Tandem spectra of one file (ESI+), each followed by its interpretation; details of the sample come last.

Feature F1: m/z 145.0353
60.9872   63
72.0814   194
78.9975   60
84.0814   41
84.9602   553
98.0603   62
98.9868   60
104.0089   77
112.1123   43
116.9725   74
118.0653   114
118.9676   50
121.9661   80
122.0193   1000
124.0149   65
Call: No formula scored well. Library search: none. RT = 1.6 min

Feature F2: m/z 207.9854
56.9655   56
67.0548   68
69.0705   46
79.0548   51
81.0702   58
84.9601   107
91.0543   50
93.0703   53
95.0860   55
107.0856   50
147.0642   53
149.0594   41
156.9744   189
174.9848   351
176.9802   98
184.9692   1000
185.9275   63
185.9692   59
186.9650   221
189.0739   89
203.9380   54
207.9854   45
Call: No formula scored well. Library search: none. RT = 1.6 min

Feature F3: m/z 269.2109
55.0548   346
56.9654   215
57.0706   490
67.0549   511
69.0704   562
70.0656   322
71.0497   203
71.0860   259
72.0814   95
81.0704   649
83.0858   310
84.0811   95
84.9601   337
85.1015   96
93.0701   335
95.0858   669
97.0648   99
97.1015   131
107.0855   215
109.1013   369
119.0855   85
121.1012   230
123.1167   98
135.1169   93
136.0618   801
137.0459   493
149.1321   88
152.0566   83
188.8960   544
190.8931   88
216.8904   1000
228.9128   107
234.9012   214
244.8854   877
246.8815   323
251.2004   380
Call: Neutral losses: H2O to 251.2004. By mass alone: 135.1169 C10H15+, 123.1167 C9H15+, 121.1012 C9H13+, 109.1013 C8H13+, 107.0855 C8H11+, 97.1015 C7H13+, 95.0858 C7H11+, 93.0701 C7H9+, 85.1015 C6H13+, 83.0858 C6H11+, 81.0704 C6H9+, 71.0860 C5H11+, 71.0497 C4H7O+, 69.0704 C5H9+, 67.0549 C5H7+, 57.0706 C4H9+, 55.0548 C4H7+. No formula scored well. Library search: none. RT = 1.6 min

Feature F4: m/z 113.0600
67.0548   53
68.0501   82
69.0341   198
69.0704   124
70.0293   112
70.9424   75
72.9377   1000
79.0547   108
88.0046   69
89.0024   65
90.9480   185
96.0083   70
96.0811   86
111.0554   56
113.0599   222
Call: Tentative composition C6H9O2+. May be an in-source fragment. Much of the strong signal is not assigned to this ion. RT = 1.6 min

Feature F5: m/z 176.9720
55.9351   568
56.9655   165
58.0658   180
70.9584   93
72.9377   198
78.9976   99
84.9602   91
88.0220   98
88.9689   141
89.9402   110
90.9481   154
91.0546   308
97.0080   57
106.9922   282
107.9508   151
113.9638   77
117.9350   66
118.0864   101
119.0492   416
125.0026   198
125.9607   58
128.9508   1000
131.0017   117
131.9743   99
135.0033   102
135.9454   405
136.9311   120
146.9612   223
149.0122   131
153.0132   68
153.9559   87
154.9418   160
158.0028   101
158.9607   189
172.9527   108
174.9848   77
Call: Reads as inorganic or metal-containing ion. RT = 1.6 min

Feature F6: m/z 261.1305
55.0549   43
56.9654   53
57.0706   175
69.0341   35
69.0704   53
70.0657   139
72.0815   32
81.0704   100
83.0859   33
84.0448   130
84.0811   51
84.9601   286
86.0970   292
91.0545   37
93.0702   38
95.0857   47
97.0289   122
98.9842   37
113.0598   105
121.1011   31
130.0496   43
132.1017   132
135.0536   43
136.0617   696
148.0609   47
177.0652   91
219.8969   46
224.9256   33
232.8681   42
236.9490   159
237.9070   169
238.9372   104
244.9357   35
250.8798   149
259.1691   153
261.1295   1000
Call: By mass alone: 95.0857 C7H11+, 93.0702 C7H9+, 91.0545 C7H7+, 81.0704 C6H9+, 69.0704 C5H9+, 57.0706 C4H9+, 55.0549 C4H7+. No formula scored well. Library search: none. RT = 1.6 min

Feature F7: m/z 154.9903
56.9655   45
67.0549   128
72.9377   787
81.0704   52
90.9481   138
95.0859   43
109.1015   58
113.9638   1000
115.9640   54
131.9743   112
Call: Reads as iron adduct ion (FeC4H7N2O+). RT = 1.7 min

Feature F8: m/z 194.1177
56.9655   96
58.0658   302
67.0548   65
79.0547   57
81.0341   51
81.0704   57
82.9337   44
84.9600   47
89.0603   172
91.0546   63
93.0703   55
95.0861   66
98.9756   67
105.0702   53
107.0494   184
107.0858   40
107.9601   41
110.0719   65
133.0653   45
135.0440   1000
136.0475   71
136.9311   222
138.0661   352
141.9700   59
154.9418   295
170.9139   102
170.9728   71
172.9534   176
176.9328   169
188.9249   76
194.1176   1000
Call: Ion C11H16NO2+, likely [M+H]+ of C11H15NO2; structure open. RT = 1.7 min.
Peak formulas, by exact mass: m/z 58.0658 C3H8N+ | m/z 67.0548 C5H7+ | m/z 79.0547 C6H7+ | m/z 81.0341 C5H5O+ | m/z 81.0704 C6H9+ | m/z 91.0546 C7H7+ | m/z 93.0703 C7H9+ | m/z 95.0861 C7H11+ | m/z 105.0702 C8H9+ | m/z 107.0494 C7H7O+ | m/z 107.0858 C8H11+ | m/z 133.0653 C9H9O+ | m/z 135.0440 C8H7O2+ | m/z 194.1176 C11H16NO2+ (precursor)

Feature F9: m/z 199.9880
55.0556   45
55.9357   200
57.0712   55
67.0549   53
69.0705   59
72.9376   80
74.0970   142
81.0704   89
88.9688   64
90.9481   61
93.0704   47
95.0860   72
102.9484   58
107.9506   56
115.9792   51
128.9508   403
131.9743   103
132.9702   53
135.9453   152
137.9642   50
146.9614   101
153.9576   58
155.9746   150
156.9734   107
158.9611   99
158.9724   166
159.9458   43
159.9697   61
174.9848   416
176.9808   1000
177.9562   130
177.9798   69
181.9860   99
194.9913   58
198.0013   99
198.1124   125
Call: Reads as inorganic or metal-containing ion. RT = 1.7 min

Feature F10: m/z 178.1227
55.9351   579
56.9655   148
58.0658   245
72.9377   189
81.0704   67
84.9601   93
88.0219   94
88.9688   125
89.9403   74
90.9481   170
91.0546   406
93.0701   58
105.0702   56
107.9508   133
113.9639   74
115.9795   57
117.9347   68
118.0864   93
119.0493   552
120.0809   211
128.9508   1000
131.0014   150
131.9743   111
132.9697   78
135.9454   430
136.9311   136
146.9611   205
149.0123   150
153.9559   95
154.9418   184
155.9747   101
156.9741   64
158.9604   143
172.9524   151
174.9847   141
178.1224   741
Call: Tentative composition C11H16NO+. This scan alone may not settle the call. Much of the strong signal is not assigned to this ion. RT = 1.7 min

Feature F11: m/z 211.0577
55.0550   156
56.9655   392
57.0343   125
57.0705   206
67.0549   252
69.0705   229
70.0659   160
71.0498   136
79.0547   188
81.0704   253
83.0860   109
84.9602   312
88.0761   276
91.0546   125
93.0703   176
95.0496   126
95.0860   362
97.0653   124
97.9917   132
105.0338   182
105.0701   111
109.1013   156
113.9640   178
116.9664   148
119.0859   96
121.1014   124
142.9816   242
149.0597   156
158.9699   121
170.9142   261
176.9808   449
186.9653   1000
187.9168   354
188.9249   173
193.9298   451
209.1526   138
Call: By mass alone: 97.0653 C6H9O+, 95.0496 C6H7O+, 83.0860 C6H11+, 81.0704 C6H9+, 79.0547 C6H7+, 71.0498 C4H7O+, 69.0705 C5H9+, 67.0549 C5H7+, 57.0705 C4H9+, 57.0343 C3H5O+, 55.0550 C4H7+. No formula scored well. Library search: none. RT = 1.7 min

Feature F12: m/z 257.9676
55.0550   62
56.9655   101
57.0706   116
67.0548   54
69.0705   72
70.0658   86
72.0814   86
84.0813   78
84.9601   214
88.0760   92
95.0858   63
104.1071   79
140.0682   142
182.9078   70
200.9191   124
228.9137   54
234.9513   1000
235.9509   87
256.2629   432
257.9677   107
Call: By mass alone: 57.0706 C4H9+, 55.0550 C4H7+. No formula scored well. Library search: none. RT = 1.7 min

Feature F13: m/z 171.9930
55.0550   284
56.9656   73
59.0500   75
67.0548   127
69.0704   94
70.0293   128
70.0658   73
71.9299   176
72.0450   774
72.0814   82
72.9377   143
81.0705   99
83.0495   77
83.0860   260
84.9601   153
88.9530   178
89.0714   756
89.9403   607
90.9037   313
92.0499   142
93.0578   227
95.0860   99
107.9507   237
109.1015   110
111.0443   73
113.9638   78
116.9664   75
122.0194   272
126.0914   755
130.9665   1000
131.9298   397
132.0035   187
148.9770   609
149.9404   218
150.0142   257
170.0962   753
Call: Reads as inorganic or metal-containing ion. This scan alone may not settle the call. RT = 1.7 min

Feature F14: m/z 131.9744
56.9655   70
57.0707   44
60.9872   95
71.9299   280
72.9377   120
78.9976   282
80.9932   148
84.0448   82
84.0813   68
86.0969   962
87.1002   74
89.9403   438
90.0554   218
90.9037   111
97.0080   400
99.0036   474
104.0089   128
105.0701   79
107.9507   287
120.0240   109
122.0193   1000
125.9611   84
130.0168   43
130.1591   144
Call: No formula scored well. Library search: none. RT = 1.7 min

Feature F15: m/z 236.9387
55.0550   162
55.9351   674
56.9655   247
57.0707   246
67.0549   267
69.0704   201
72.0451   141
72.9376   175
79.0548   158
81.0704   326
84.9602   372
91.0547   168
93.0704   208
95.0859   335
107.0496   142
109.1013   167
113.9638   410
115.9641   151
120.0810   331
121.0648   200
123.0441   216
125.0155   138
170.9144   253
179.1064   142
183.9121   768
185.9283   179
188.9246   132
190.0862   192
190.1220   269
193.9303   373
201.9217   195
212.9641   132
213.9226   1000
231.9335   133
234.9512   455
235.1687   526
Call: Reads as inorganic or metal-containing ion. This scan alone may not settle the call. RT = 1.7 min

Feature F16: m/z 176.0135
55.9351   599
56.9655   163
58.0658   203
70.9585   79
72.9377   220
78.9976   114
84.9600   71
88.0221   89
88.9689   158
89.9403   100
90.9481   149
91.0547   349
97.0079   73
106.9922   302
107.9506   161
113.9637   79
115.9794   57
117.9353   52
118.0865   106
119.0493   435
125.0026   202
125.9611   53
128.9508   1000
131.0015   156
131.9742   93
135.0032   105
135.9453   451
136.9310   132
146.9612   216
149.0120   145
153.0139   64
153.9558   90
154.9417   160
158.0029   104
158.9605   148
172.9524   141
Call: Reads as inorganic or metal-containing ion. RT = 1.7 min

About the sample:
Species: Mus musculus
Mass spectrometer: Q Exactive
Preparation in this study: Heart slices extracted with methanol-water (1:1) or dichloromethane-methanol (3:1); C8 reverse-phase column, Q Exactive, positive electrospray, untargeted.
Sample: extract: methanol-water (1:1); latitude and longitude as deposited: 35.19 N, 97.44 W; material: heart slices; method: C8 column, positive mode, Q Exactive
Project: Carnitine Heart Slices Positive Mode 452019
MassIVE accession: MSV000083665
